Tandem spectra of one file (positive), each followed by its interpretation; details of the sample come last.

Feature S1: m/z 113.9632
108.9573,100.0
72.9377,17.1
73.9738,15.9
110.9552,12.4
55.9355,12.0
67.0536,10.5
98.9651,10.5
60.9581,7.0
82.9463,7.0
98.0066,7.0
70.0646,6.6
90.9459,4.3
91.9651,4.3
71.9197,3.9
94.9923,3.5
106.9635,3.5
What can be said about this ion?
Reads as inorganic or metal-containing ion. RT = 3.2 min

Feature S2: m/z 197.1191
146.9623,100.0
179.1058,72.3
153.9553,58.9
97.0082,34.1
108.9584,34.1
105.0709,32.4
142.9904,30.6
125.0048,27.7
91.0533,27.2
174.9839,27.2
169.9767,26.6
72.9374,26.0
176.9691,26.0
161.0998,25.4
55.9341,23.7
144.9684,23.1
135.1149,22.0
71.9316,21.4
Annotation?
No confident match or formula. RT = 3.2 min

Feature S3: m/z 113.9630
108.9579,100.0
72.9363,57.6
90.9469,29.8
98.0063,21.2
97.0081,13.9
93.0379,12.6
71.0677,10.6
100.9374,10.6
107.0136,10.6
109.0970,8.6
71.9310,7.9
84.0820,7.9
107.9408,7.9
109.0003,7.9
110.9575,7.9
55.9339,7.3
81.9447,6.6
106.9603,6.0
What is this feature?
Reads as inorganic or metal-containing ion. RT = 3.2 min

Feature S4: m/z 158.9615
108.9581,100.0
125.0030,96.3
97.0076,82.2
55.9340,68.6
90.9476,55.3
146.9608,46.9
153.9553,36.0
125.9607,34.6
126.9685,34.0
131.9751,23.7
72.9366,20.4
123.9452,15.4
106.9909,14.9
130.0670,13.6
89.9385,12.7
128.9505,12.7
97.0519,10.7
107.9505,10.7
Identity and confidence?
Reads as inorganic or metal-containing ion. RT = 3.3 min

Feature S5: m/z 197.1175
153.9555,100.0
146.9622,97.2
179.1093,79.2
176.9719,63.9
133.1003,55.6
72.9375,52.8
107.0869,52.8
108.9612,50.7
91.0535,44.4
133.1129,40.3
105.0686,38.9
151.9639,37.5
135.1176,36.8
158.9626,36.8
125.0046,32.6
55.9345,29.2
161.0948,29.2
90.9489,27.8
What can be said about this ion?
Ion formula probably C11H17O3+. A better scan would help confirm this. Much of the strong signal is not assigned to this ion. RT = 3.3 min

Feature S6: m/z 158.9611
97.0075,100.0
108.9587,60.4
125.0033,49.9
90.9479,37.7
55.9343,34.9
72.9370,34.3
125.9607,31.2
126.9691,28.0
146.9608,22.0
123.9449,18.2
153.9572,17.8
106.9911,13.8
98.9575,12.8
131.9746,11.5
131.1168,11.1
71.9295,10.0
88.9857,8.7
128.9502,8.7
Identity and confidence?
Reads as inorganic or metal-containing ion. RT = 3.3 min

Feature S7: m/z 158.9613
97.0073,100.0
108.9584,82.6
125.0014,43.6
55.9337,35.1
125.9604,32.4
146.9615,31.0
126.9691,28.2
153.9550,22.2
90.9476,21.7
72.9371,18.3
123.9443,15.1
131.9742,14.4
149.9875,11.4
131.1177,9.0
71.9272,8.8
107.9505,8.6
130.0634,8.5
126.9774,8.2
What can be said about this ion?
Reads as inorganic or metal-containing ion. RT = 3.3 min

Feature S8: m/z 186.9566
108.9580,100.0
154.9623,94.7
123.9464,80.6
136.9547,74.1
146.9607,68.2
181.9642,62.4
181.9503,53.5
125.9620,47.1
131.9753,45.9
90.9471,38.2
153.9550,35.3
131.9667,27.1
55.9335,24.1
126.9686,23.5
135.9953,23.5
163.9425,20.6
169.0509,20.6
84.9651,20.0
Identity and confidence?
Reads as inorganic or metal-containing ion. RT = 3.3 min

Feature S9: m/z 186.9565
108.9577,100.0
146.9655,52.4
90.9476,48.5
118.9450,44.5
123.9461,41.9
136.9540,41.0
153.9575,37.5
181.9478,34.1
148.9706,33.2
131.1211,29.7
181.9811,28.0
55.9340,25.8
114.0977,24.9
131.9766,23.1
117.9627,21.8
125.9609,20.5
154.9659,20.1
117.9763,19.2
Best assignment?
Reads as inorganic or metal-containing ion. RT = 3.3 min

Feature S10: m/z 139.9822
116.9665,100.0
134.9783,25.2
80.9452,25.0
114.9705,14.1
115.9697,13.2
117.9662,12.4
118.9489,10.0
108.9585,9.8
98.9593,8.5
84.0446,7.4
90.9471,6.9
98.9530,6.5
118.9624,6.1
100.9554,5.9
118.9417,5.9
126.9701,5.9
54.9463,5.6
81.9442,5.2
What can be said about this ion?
Reads as inorganic or metal-containing ion. RT = 3.3 min

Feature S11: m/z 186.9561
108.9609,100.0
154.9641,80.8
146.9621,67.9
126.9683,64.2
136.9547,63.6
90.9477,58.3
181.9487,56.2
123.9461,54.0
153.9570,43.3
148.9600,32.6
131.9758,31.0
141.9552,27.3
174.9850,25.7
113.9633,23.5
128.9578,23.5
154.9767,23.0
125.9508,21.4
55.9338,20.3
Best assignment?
Reads as inorganic or metal-containing ion. RT = 3.3 min

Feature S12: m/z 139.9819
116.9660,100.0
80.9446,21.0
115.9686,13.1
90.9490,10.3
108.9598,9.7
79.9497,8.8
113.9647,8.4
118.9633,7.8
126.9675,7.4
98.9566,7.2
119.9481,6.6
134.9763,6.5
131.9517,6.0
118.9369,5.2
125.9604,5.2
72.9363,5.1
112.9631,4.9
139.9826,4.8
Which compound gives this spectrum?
Reads as inorganic or metal-containing ion. RT = 3.3 min

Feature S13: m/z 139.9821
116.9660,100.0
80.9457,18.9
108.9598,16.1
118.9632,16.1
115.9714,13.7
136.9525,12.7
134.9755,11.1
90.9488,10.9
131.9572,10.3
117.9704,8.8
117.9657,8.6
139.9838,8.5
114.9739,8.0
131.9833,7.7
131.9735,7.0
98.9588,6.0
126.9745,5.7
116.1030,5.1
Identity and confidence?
Reads as inorganic or metal-containing ion. RT = 3.4 min

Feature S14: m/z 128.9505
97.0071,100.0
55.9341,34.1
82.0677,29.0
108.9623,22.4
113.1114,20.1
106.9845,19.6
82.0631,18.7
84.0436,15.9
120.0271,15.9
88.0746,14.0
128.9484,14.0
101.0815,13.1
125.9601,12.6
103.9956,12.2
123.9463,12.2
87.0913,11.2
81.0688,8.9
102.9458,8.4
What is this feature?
Ion formula probably C2H3Cl2O2+. A better scan would help confirm this. Much of the strong signal is not assigned to this ion. RT = 3.4 min

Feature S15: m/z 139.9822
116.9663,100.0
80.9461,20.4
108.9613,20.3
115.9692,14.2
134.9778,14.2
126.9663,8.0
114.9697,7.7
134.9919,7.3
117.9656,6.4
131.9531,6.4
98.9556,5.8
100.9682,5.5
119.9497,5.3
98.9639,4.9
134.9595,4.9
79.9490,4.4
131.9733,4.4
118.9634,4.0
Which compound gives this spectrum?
Reads as inorganic or metal-containing ion. RT = 3.4 min

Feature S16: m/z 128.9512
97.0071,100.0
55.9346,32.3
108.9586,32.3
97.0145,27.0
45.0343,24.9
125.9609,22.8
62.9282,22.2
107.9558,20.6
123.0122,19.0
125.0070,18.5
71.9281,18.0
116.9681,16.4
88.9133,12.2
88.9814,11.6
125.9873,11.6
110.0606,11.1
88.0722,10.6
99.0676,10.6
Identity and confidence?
No annotation. RT = 3.4 min

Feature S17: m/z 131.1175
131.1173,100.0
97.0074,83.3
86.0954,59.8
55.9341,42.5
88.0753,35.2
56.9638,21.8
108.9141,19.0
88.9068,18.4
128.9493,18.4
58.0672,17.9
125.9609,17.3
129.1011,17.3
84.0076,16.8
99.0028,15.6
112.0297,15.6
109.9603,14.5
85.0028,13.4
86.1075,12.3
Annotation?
Ion formula probably C6H15N2O+. Much of the strong signal is not assigned to this ion. RT = 3.4 min

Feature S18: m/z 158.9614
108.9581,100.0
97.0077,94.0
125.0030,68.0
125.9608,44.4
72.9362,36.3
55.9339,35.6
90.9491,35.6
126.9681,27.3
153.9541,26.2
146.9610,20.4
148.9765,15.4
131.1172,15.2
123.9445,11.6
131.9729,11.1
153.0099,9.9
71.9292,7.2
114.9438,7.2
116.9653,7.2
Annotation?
Reads as inorganic or metal-containing ion. RT = 3.4 min

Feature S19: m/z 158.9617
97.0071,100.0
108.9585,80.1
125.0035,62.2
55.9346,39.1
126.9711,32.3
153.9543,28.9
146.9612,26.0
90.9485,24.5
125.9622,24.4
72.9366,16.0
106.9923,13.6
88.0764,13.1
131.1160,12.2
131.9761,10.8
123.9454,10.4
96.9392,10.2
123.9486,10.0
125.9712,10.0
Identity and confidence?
Reads as inorganic or metal-containing ion. RT = 3.5 min

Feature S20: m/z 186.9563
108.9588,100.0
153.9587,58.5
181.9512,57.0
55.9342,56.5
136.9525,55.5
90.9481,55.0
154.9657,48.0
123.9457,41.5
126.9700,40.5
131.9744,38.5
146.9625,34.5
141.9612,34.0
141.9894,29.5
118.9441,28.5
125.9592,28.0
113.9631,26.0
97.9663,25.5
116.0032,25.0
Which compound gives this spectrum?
Reads as inorganic or metal-containing ion. RT = 3.5 min

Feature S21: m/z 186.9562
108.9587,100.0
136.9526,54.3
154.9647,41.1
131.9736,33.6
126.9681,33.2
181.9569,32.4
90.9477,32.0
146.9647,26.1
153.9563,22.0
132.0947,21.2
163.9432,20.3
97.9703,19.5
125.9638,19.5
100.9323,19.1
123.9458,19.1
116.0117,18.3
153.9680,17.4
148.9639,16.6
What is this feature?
Reads as inorganic or metal-containing ion. RT = 3.5 min

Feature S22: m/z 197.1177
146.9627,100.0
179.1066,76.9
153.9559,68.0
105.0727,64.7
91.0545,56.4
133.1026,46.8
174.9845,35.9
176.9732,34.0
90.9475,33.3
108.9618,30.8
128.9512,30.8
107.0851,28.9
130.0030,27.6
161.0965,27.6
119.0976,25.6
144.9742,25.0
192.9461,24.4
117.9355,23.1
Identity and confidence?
Ion formula probably C11H17O3+. Much of the strong signal is not assigned to this ion. RT = 3.5 min

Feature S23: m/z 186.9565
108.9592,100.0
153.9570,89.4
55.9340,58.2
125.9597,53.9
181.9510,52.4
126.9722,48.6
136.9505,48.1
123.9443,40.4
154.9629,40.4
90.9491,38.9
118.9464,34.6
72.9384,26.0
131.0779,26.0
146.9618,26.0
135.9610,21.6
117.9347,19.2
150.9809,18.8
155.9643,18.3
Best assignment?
Reads as inorganic or metal-containing ion. RT = 3.5 min

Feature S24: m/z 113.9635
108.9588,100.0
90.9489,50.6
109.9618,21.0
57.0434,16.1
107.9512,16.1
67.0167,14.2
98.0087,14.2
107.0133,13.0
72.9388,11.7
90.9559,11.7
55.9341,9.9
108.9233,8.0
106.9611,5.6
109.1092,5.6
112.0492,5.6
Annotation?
Reads as inorganic or metal-containing ion. RT = 3.5 min

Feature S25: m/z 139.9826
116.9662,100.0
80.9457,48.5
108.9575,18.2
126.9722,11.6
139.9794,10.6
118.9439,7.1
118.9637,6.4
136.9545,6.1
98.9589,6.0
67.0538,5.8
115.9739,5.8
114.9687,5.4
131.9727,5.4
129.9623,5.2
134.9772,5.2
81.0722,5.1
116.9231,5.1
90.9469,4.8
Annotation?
Reads as inorganic or metal-containing ion. RT = 3.6 min

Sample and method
Source: Dictyotales
Mass spectrometer: UHPLC-ESI-MS qTof
Preparation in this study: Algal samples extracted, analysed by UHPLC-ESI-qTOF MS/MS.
Dataset: Dictyotales metabolomes and phylogeny project
Accession: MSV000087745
